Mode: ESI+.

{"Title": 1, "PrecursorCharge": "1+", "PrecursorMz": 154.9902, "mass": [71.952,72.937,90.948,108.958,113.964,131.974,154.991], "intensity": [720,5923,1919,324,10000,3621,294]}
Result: Likely inorganic or metal-containing ion. Elutes at 319 s.

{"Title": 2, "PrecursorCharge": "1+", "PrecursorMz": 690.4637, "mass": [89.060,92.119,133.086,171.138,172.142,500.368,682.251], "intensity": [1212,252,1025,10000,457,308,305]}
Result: Likely CCCCCCCC(=O)OCCOCCOCCOCCOCCOCCOCCOCCOCCOCCOCCOCCO (C32H64O14, [M+NH4]+). Class: Fatty Acyls. Elutes at 319 s.
Assigned peaks: 89.060 C4H9O2+ (piece *CCOCCO); 133.086 C6H13O3+ (piece *CCOCCOCCO); 171.138 C10H19O2+ (piece *CCOC(=O)CCCCCCC)
Ranked candidates for C32H64O14 [M+NH4]+: CCCCCCCC(=O)OCCOCCOCCOCCOCCOCCOCCOCCOCCOCCOCCOCCO: 0.76; not listed: 0.24

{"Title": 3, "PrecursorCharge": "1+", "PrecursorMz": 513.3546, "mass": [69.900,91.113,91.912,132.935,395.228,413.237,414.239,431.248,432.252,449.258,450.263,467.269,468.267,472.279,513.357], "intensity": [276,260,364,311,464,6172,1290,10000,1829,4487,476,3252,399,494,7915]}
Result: Ion formula probably C30H50NaO5+. A better scan would help confirm this. Some main peaks are unassigned, so the spectrum may be mixed. Elutes at 319 s.

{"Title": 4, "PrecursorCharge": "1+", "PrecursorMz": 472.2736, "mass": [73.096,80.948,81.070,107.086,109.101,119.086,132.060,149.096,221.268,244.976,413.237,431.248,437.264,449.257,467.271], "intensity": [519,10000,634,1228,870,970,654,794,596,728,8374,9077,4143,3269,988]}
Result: Fragments with one fitting formula: 119.086 C9H11+, 109.101 C8H13+, 107.086 C8H11+, 81.070 C6H9+. No formula scored well. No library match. Elutes at 320 s.

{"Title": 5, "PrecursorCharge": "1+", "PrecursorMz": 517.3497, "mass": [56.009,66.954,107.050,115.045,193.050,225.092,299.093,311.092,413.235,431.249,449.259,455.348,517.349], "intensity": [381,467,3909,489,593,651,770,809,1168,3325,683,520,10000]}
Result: Ion formula probably C29H50NaO6+. A better scan would help confirm this. Elutes at 320 s.

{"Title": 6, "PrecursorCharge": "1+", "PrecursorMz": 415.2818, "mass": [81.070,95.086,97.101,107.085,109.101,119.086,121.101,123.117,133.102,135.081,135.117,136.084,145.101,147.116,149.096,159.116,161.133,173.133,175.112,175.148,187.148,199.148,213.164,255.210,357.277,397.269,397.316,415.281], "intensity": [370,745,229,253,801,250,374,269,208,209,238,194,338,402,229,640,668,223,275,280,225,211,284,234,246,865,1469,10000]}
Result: Composition C24H40NaO4+; not identified further. Class: Steroids and steroid derivatives. Elutes at 322 s.
Assigned peaks: 81.070 C6H9+; 95.086 C7H11+; 97.101 C7H13+; 107.085 C8H11+; 109.101 C8H13+; 119.086 C9H11+; 121.101 C9H13+; 123.117 C9H15+; 133.102 C10H13+; 135.081 C9H11O+; 135.117 C10H15+; 145.101 C11H13+; 147.116 C11H15+; 149.096 C10H13O+; 159.116 C12H15+; 161.133 C12H17+; 173.133 C13H17+; 175.112 C12H15O+; 175.148 C13H19+; 187.148 C14H19+; 199.148 C15H19+; 213.164 C16H21+; 357.277 C22H38NaO2+ (C2H2O2 lost); 415.281 C24H40NaO4+ precursor

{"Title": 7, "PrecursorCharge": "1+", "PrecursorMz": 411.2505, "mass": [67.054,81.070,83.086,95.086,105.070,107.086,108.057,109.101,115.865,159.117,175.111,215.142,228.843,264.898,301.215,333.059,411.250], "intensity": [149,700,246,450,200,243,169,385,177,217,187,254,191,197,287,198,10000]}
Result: Ion formula probably C24H36NaO4+. Elutes at 323 s.
Assigned peaks: 67.054 C5H7+; 81.070 C6H9+; 83.086 C6H11+; 95.086 C7H11+; 105.070 C8H9+; 107.086 C8H11+; 108.057 C7H8O+•; 109.101 C8H13+; 159.117 C12H15+; 175.111 C12H15O+; 301.215 C18H30NaO2+; 411.250 C24H36NaO4+ precursor

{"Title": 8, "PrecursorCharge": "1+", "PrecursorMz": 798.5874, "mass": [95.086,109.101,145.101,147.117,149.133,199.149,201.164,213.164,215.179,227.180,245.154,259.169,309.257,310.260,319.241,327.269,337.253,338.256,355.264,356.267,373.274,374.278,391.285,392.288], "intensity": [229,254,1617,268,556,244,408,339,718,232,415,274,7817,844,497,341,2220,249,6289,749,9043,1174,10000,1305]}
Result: Likely 12-Ketolithocholic acid, CC(CCC(=O)O)C1CCC2C3CCC4CC(O)CCC4(C)C3CC(=O)C12C or a close isomer (C24H38O4, [2M+NH4]+). Class: Steroids and steroid derivatives. This ion alone may not settle the call. Elutes at 325 s.
Assigned peaks: 145.101 C11H13+; 149.133 C11H17+; 201.164 C15H21+; 215.179 C16H23+; 245.154 C16H21O2+; 309.257 C23H33+; 337.253 C24H33O+; 355.264 C24H35O2+; 373.274 C24H37O3+; 391.285 C24H39O4+

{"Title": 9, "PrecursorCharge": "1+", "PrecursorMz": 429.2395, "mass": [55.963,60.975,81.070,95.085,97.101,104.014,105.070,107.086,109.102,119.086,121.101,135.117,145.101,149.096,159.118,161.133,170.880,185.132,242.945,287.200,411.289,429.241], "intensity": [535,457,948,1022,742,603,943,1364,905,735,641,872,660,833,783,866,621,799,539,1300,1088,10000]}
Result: Tentatively 12-Ketolithocholic acid, CC(CCC(=O)O)C1CCC2C3CCC4CC(O)CCC4(C)C3CC(=O)C12C or a related isomer (C24H38O4, [M+K]+). This ion alone may not settle the call. Elutes at 326 s.
Assigned peaks: 81.070 C6H9+; 95.085 C7H11+; 97.101 C7H13+; 105.070 C8H9+; 107.086 C8H11+; 109.102 C8H13+; 119.086 C9H11+; 121.101 C9H13+; 135.117 C10H15+; 145.101 C11H13+; 149.096 C10H13O+; 159.118 C12H15+; 161.133 C12H17+; 287.200 C19H27O2+; 429.241 C24H38KO4+ precursor

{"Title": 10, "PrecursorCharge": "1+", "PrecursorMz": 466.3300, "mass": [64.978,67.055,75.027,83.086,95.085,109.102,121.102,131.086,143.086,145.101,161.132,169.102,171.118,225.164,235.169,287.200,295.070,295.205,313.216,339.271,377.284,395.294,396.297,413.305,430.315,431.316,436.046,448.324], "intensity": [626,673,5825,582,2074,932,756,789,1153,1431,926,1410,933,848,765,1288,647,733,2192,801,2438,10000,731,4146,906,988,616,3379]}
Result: Fragments with one fitting formula: 171.118 C13H15+, 169.102 C13H13+, 145.101 C11H13+, 143.086 C11H11+, 131.086 C10H11+, 121.102 C9H13+, 109.102 C8H13+, 95.085 C7H11+, 83.086 C6H11+, 67.055 C5H7+. No formula scored well. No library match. Elutes at 328 s.

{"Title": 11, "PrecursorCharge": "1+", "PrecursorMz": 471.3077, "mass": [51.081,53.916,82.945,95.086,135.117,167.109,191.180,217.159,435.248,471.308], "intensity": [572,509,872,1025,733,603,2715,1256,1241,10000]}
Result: Ion C27H44NaO5+, likely [M+Na]+ of C27H44O5; structure open. A better scan would help confirm this. Elutes at 329 s.
Assigned peaks: 95.086 C7H11+; 135.117 C10H15+; 191.180 C14H23+; 217.159 C15H21O+; 471.308 C27H44NaO5+ precursor
Ranked candidates for C27H44O5 [M+Na]+: 2-Deoxyecdysone, CC(C(O)CCC(C)(C)O)C1CCC2(O)C3=CC(=O)C4CC(O)CCC4(C)C3CCC12C: 0.13; not listed: 0.87

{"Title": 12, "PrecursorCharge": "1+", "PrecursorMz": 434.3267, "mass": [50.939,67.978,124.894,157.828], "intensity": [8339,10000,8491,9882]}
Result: Ion formula probably C26H44NO4+. Elutes at 330 s.

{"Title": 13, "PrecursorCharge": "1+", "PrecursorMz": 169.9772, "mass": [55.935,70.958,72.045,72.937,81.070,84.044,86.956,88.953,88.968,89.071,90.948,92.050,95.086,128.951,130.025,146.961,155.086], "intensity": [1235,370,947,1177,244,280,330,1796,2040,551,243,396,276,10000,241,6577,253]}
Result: Likely inorganic or metal-containing ion. Elutes at 330 s.

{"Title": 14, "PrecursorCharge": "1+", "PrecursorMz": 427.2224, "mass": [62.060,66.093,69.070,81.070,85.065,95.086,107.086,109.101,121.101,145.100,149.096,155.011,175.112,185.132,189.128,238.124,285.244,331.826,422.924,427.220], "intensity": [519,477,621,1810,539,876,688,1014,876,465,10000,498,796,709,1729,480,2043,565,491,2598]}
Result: Candidate ion formulas, none certain: C24H31N2O5+, score 0.62; C22H36O6P+, score 0.09. Top candidate: [M+H]+ of C24H30N2O5. Assuming C24H31N2O5+: main product ions: 238.124 C16H16NO+, 189.128 C13H17O+, 185.132 C14H17+, 175.112 C12H15O+, 149.096 C10H13O+, 145.100 C11H13+, 121.101 C9H13+, 109.101 C8H13+, 107.086 C8H11+, 95.086 C7H11+, 85.065 C5H9O+, 81.070 C6H9+, 69.070 C5H9+, 62.060 C2H8NO+. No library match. Elutes at 331 s.

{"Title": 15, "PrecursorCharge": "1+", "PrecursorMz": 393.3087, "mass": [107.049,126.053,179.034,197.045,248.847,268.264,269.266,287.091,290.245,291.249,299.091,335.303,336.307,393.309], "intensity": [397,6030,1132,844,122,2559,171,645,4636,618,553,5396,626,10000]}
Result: Likely Myristamidopropyl betaine, CCCCCCCCCCCCCC(=O)NCCC[N+](C)(C)CC(=O)[O-] or a close isomer (C21H42N2O3, [M+Na]+). Class: Carboxylic acids and derivatives. Elutes at 333 s.
Assigned peaks: 107.049 C7H7O+; 126.053 C4H9NNaO2+; 268.264 C17H34NO+; 290.245 C17H33NNaO+; 335.303 C19H40N2NaO+ (C2H2O2 lost); 393.309 C21H42N2NaO3+ precursor
Ranked candidates for C21H42N2O3 [M+Na]+: Myristamidopropyl betaine, CCCCCCCCCCCCCC(=O)NCCC[N+](C)(C)CC(=O)[O-]: 0.72; not listed: 0.28

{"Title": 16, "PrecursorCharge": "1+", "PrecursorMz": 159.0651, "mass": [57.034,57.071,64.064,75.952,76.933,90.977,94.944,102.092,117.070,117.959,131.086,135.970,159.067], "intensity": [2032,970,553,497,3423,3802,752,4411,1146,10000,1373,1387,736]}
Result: Likely inorganic or metal-containing ion. A better scan would help confirm this. Elutes at 333 s.

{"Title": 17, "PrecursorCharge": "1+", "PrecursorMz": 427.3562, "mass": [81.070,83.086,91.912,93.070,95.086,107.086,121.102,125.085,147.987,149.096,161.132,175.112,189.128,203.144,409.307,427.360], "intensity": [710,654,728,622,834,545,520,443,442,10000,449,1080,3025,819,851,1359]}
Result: Ion C29H47O2+, likely [M+H]+ of C29H46O2; structure open. Class: Prenol lipids. Elutes at 333 s.
Assigned peaks: 81.070 C6H9+; 83.086 C6H11+; 93.070 C7H9+; 95.086 C7H11+; 107.086 C8H11+; 121.102 C9H13+; 149.096 C10H13O+; 161.132 C12H17+; 175.112 C12H15O+; 189.128 C13H17O+; 203.144 C14H19O+; 427.360 C29H47O2+ precursor
Ranked candidates for C29H46O2 [M+H]+: CC(C)=CCCC(C)=CCCC(C)CCCC1(C)CCc2c(C)c(O)c(C)c(C)c2O1: 0.14; CC(=CCCC1(C)CCc2c(C)cc(C)c(C)c2O1)CCC=C(C)CCCC(C)CO (in silico): 0.09; not listed: 0.77

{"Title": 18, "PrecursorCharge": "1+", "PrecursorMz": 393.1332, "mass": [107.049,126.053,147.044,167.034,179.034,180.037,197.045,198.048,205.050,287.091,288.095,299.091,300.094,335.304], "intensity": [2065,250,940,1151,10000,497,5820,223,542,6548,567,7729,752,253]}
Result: Tentatively methylphelligrin A, COc1cc2c(c(O)c1Cc1ccccc1O)C(=O)CC(c1ccc(O)cc1)O2 or a related isomer (C23H20O6, [M+H]+). Class: Diarylheptanoids. Elutes at 335 s.
Assigned peaks: 107.049 C7H7O+; 147.044 C9H7O2+; 167.034 C8H7O4+; 179.034 C9H7O4+; 197.045 C9H9O5+; 205.050 C11H9O4+; 287.091 C16H15O5+; 299.091 C17H15O5+ (C6H6O lost)
Ranked candidates for C23H20O6 [M+H]+: COc1cc(O)c(Cc2ccccc2O)c(O)c1C(=O)C=Cc1ccc(O)cc1: 0.17; methylphelligrin A, COc1cc2c(c(O)c1Cc1ccccc1O)C(=O)CC(c1ccc(O)cc1)O2: 0.14; Methylphelligrin B, COc1cc(O)c2c(c1Cc1ccccc1O)OC(c1ccc(O)cc1)CC2=O: 0.11; COc1cc(O)c(Cc2ccccc2O)c2c1C(=O)CC(c1ccc(O)cc1)O2 (in silico): 0.10; not listed: 0.48

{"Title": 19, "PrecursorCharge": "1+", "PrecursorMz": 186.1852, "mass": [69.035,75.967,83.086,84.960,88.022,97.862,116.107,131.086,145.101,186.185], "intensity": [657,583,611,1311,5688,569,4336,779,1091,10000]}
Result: Ion C11H24NO+, likely [M+H]+ of C11H23NO; structure open. Elutes at 342 s.

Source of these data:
Sample origin: Rattus norvegicus
Instrument: Q Exactive
Preparation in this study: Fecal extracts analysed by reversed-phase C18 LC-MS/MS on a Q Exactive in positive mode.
Treatment: prebiotic diet
Setting: normal light-dark cycle
Material: feces
Data set: ONR Primary - Rat - fecal
